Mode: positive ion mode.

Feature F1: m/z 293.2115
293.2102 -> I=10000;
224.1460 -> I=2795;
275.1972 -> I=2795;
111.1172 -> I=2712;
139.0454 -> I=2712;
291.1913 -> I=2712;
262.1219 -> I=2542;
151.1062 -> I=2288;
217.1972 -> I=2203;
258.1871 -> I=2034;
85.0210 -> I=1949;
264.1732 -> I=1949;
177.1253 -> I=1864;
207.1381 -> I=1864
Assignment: Tentative composition C18H29O3+. This scan alone may not settle the call. Observed at 5.6 min.

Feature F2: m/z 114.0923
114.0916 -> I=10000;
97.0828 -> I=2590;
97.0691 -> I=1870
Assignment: Composition C6H12NO+; not identified further. This scan alone may not settle the call. Observed at 5.7 min.

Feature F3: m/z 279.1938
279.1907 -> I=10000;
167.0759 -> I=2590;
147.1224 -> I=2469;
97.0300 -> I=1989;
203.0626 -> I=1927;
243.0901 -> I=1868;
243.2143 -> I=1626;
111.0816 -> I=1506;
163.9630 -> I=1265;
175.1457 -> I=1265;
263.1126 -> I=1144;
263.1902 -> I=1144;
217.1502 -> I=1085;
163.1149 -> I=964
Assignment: Composition C15H28NaO3+; not identified further. This ion alone may not settle the call. Observed at 5.6 min.

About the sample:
MS platform: maXis
Method: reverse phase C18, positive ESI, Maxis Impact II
Run type: blank
Study: Lululemon clothes study
Repository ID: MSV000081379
